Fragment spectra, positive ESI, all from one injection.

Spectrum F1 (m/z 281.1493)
strong (>30%): 120.0806 [C8H10N+] 136.0756 [C8H10NO+] 72.0812 [C4H10N+] 166.0862 [C9H12NO2+] 235.1077 [C12H15N2O3+]
medium (5-30%): 70.0292 [C3H4NO+] 88.0393 [C3H6NO2+] 74.0241 [C2H4NO2+] 182.0812 [C9H12NO3+] 281.1478 [C14H21N2O4+ (precursor)] 175.0864 [C10H11N2O+] 200.0701 [C12H10NO2+] 91.0542 [C7H7+]
weak (<5%): 130.0649 [C9H8N+]
Call: [M+H]+ of C14H20N2O4; probably Val-Tyr, CC(C)C(N)C(=O)NC(Cc1ccc(O)cc1)C(=O)O or a near isomer. The spectrum may be mixed. Elutes at 208 s. CE 30.
Structure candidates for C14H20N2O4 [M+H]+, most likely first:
- Val-Tyr, CC(C)C(N)C(=O)NC(Cc1ccc(O)cc1)C(=O)O 22%
- CCCC(N)C(=O)NC(Cc1ccc(O)cc1)C(=O)O 5%
- other 73%

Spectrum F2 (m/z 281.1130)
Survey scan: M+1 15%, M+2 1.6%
strong (>30%): 120.0806 [C8H10N+] 72.0812 [C4H10N+] 136.0755 [C8H10NO+] 166.0862 [C9H12NO2+] 235.1076 [C12H15N2O3+]
medium (5-30%): 70.0292 [C3H4NO+] 281.1128 [C13H17N2O5+ (precursor)] 182.0811 [C9H12NO3+] 88.0392 [C3H6NO2+] 74.0240 [C2H4NO2+] 200.0704 [C12H10NO2+] 175.0862 [C10H11N2O+]
weak (<5%): 246.0757 [C13H12NO4+] 165.0546 [C9H9O3+] 119.0489 [C8H7O+] 131.0486 [C9H7O+] 235.1446
Call: [M+H]+ of C13H16N2O5; probably Asp-Phe, NC(CC(=O)O)C(=O)NC(Cc1ccccc1)C(=O)O or a near isomer. Elutes at 210 s. CE 30.
Structure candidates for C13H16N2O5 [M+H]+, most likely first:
- Asp-Phe, NC(CC(=O)O)C(=O)NC(Cc1ccccc1)C(=O)O 86%
- other 14%

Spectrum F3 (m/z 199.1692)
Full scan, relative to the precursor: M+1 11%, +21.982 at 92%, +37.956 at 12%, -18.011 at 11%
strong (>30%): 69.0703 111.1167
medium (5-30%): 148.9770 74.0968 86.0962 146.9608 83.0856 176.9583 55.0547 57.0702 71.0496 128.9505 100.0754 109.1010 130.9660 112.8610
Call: Fragments with one fitting formula: 111.1167 C8H15+, 109.1010 C8H13+, 83.0856 C6H11+, 71.0496 C4H7O+, 69.0703 C5H9+, 57.0702 C4H9+, 55.0547 C4H7+. Elutes at 177 s. CE 30.

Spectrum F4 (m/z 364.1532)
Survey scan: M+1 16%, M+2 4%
strong (>30%): 72.0811 [C4H10N+] 265.0851 [C9H17N2O5S+] 364.1538 [C14H26N3O6S+ (precursor)]
medium (5-30%): 150.0583 [C5H12NO2S+] 215.1026 [C9H15N2O4+] 104.0526 [C4H10NS+] 171.0759 [C7H11N2O3+] 219.0801 [C8H15N2O3S+] 70.0290 [C3H4NO+] 133.0318 [C5H9O2S+] 55.0547 [C4H7+] 56.0499 [C3H6N+]
weak (<5%): 233.1111 [C13H17N2S+]
Call: [M+H]+ of C14H25N3O6S; a weak lead is Val-Asp-Met, CSCCC(NC(=O)C(CC(=O)O)NC(=O)C(N)C(C)C)C(=O)O or something close to it. Class: Carboxylic acids and derivatives. Elutes at 226 s. CE 30.
Structure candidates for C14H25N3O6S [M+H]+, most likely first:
- Val-Asp-Met, CSCCC(NC(=O)C(CC(=O)O)NC(=O)C(N)C(C)C)C(=O)O 28%
- CSCCC(NC(=O)CC(NC(=O)C(N)C(C)C)C(=O)O)C(=O)O (in silico) 14%
- other 58%

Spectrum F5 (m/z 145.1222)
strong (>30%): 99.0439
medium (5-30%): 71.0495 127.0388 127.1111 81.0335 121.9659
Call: Ion C8H17O2+, likely [M+H]+ of C8H16O2; structure open. Much of the strong signal is not assigned to this ion. The spectrum may be mixed. Elutes at 217 s. CE 30.

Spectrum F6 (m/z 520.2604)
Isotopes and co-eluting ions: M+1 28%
strong (>30%): 86.0965 [C5H12N+] 126.0547 [C6H8NO2+] 520.2604 [C21H38N5O10+ (precursor)] 84.0445 [C4H6NO+]
medium (5-30%): 317.1820 [C13H25N4O5+] 228.1339 [C10H18N3O3+] 204.0865 [C8H14NO5+] 138.0547 [C7H8NO2+] 300.1555 [C13H22N3O5+] 204.1008 [C12H14NO2+] 87.0552 [C3H7N2O+] 187.0713 [C7H11N2O4+] 170.0448 [C7H8NO4+] 168.0660 [C8H10NO3+] 125.0708 [C6H9N2O+] 183.1128 [C9H15N2O2+] 145.0605 [C5H9N2O3+]
weak (<5%): 186.0750 [C8H12NO4+] 272.1606 [C12H22N3O4+] 124.0392 [C6H6NO2+] 431.2153
Call: Tentative composition C21H38N5O10+. Elutes at 198 s. CE 30.

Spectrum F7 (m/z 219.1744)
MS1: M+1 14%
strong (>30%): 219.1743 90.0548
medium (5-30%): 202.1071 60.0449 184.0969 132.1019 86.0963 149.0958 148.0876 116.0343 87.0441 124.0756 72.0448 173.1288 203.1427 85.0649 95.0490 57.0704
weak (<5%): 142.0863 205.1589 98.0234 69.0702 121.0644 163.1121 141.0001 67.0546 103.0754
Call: Fragments with one fitting formula: 149.0958 C10H13O+, 95.0490 C6H7O+, 85.0649 C5H9O+, 57.0704 C4H9+. Elutes at 202 s. CE 30.

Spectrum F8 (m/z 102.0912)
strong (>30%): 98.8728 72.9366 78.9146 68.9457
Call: The ion is C5H12NO+. Much of the strong signal is not assigned to this ion. The spectrum may be mixed. Elutes at 184 s. CE 30.

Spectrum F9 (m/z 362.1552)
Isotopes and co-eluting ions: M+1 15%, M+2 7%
strong (>30%): 86.0965 [C5H12N+] 201.1230 [C9H17N2O3+] 229.1184 [C10H17N2O4+]
medium (5-30%): 187.1440 [C9H19N2O2+] 215.1390 [C10H19N2O3+] 362.1556 [C14H24N3O8+ (precursor)] 155.1177 [C8H15N2O+] 68.9687 101.0710 [C4H9N2O+] 184.0967 [C9H14NO3+] 74.0240 [C2H4NO2+] 88.0392 [C3H6NO2+] 120.0652 [C4H10NO3+]
weak (<5%): 74.0605 [C3H8NO+]
Call: [M+H]+ of C14H23N3O8; a weak lead is Asp-Leu-Asp, CC(C)CC(NC(=O)C(N)CC(=O)O)C(=O)NC(CC(=O)O)C(=O)O or something close to it. Class: Peptidomimetics. Elutes at 181 s. CE 30.
Structure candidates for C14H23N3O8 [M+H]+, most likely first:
- Asp-Ile-Asp, CCC(C)C(NC(=O)C(N)CC(=O)O)C(=O)NC(CC(=O)O)C(=O)O 10%
- Asp-Leu-Asp, CC(C)CC(NC(=O)C(N)CC(=O)O)C(=O)NC(CC(=O)O)C(=O)O 8%
- CC(C)CC(NC(=O)CC(N)C(=O)O)C(=O)NC(CC(=O)O)C(=O)O (in silico) 4%
- other 78%

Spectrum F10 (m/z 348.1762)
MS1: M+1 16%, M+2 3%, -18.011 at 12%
strong (>30%): 201.1232 [C9H17N2O3+] 86.0966 [C5H12N+] 173.1283 [C8H17N2O2+] 229.1184 [C10H17N2O4+]
medium (5-30%): 156.1019 [C8H14NO2+] 148.0602 [C5H10NO4+] 330.1648 [C14H24N3O6+] 348.1764 [C14H26N3O7+ (precursor)] 88.0394 [C3H6NO2+] 87.0555 [C3H7N2O+] 183.1123 [C9H15N2O2+] 130.0495 [C5H8NO3+] 120.0657 [C4H10NO3+] 217.0817 [C8H13N2O5+] 72.0810 [C4H10N+]
weak (<5%): 84.0445 [C4H6NO+] 74.0603 [C3H8NO+] 155.1189 293.6938 69.0705 [C5H9+] 169.8429
Call: Ion C14H26N3O7+, likely [M+H]+ of C14H25N3O7; structure open. Class: Polypeptides. Elutes at 175 s. CE 30.
Structure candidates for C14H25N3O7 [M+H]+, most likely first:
- Leu-Ser-Glu, CC(C)CC(N)C(=O)NC(CO)C(=O)NC(CCC(=O)O)C(=O)O 17%
- other 83%

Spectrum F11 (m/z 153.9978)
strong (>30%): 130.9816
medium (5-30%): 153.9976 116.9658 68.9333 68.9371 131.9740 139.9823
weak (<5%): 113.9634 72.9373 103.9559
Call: Reads as inorganic or metal-containing ion. Elutes at 182 s. CE 30.

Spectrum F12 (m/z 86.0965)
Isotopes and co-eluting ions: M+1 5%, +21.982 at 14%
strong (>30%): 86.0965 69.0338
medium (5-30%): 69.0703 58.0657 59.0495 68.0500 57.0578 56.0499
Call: Ion C5H12N+, likely [M+H]+ of C5H11N; structure open. Elutes at 195 s. CE 30.

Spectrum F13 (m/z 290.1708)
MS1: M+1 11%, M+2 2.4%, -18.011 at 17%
strong (>30%): 245.0440 143.1177 [C7H15N2O+] 86.0964 [C5H12N+] 255.0650 173.1283 [C8H17N2O2+]
medium (5-30%): 273.0753 161.0594 [C10H9O2+] 120.0657 [C4H10NO3+] 171.1124 [C8H15N2O2+] 139.0385 [C7H7O3+] 272.1596 [C12H22N3O4+] 201.1225 [C9H17N2O3+] 147.0432 [C9H7O2+] 123.0437 [C7H7O2+] 189.0543 113.0231 [C5H5O3+] 245.0200 74.0603 [C3H8NO+] 85.0284 [C4H5O2+] 60.0449 [C2H6NO+] 87.0556 [C3H7N2O+]
weak (<5%): 227.0705 72.0789 279.7733 244.9940
Call: Ion C12H24N3O5+, likely [M+H]+ of C12H23N3O5; structure open. This scan alone may not settle the call. Elutes at 206 s. CE 30.
Structure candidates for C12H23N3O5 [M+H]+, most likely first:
- Leu-Ser-Ala, CC(C)CC(N)C(=O)NC(CO)C(=O)NC(C)C(=O)O 8%
- Ser-Leu-Ala, CC(C)CC(NC(=O)C(N)CO)C(=O)NC(C)C(=O)O 7%
- Gly-Leu-Thr, CC(C)CC(NC(=O)CN)C(=O)NC(C(=O)O)C(C)O 5%
- other 80%

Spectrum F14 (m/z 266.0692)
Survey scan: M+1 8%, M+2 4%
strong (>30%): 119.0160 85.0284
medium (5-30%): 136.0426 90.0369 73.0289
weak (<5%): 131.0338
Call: Formula candidates: C9H16NO6S+ 0.84. The first would be C9H15NO6S as [M+H]+. If C9H16NO6S+: main product ions: 136.0426 C4H10NO2S+, 131.0338 C5H7O4+, 119.0160 C4H7O2S+, 90.0369 C3H8NS+, 85.0284 C4H5O2+, 73.0289 C3H5O2+. Mass differences fit C6H8O6 to 90.0369. Elutes at 193 s. CE 30.

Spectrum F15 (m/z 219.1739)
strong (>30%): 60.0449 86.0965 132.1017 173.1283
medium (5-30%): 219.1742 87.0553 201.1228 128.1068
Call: Unknown. The spectrum may be mixed. Elutes at 161 s. CE 30.

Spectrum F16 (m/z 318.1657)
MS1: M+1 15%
strong (>30%): 86.0965 [C5H12N+] 205.0817 [C7H13N2O5+]
medium (5-30%): 318.1653 [C13H24N3O6+ (precursor)] 159.0760 [C6H11N2O3+] 187.0710 [C7H11N2O4+] 72.0812 [C4H10N+] 143.1176 [C7H15N2O+] 102.0547 [C4H8NO2+] 90.0550 [C3H8NO2+] 229.1181 [C10H17N2O4+] 201.1228 [C9H17N2O3+] 185.1645 [C10H21N2O+] 213.1595 [C11H21N2O2+] 215.1390 [C10H19N2O3+] 132.1019 [C6H14NO2+] 120.0807 [C8H10N+] 197.1285 [C10H17N2O2+] 157.1334 [C8H17N2O+] 171.1127 [C8H15N2O2+]
weak (<5%): 84.0444 [C4H6NO+] 88.0396 [C3H6NO2+]
Call: [M+H]+ of C13H23N3O6; a weak lead is Ile-Asp-Ala, CCC(C)C(N)C(=O)NC(CC(=O)O)C(=O)NC(C)C(=O)O or something close to it. Elutes at 162 s. CE 30.
Structure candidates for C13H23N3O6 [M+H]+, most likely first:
- Ile-Asp-Ala, CCC(C)C(N)C(=O)NC(CC(=O)O)C(=O)NC(C)C(=O)O 37%
- Leu-Asp-Ala, CC(C)CC(N)C(=O)NC(CC(=O)O)C(=O)NC(C)C(=O)O 9%
- other 54%

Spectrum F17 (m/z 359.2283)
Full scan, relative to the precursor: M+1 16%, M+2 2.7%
strong (>30%): 147.0761 [C5H11N2O3+] 130.0495 [C5H8NO3+] 86.0964 [C5H12N+]
medium (5-30%): 72.0812 [C4H10N+] 185.1640 [C10H21N2O+] 84.0444 [C4H6NO+] 260.1607 [C11H22N3O4+] 359.2272 [C16H31N4O5+ (precursor)] 213.1595 [C11H21N2O2+] 101.0708 [C4H9N2O+]
Call: Ion C16H31N4O5+, likely [M+H]+ of C16H30N4O5; structure open. Elutes at 190 s. CE 30.
Structure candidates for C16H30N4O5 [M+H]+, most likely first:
- Val-Leu-Gln, CC(C)CC(NC(=O)C(N)C(C)C)C(=O)NC(CCC(N)=O)C(=O)O 21%
- Val-Ile-Gln, CCC(C)C(NC(=O)C(N)C(C)C)C(=O)NC(CCC(N)=O)C(=O)O 12%
- other 67%

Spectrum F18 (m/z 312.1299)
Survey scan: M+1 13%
strong (>30%): 180.0876 [C7H10N5O+ (piece *n1cnc2c(=O)[nH]c(N(C)C)nc21)]
Call: [M+H]+ of C12H17N5O5, probably N2,N2-Dimethylguanosine, CN(C)c1nc2c(ncn2C2OC(CO)C(O)C2O)c(=O)[nH]1. Elutes at 218 s. CE 30.
Structure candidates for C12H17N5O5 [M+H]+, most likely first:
- N2,N2-Dimethylguanosine, CN(C)c1nc2c(ncn2C2OC(CO)C(O)C2O)c(=O)[nH]1 85%
- other 15%

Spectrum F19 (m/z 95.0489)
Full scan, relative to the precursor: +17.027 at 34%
strong (>30%): 95.0490 [C6H7O+ (precursor)] 67.0547 [C5H7+]
medium (5-30%): 53.0391 [C4H5+] 68.0499 55.0547
Call: Ion C6H7O+, likely [M+H]+ of C6H6O; structure open. Elutes at 160 s. CE 30.
Structure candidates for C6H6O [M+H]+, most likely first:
- Phenol, Oc1ccccc1 46%
- bicyclo[2.2.0]hex-5-en-2-one, O=C1CC2C=CC12 7%
- hex-3-en-5-yn-2-one, C#CC=CC(C)=O 3%
- other 44%

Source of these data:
MS platform: Thermo Scientific Q Exactive Plus
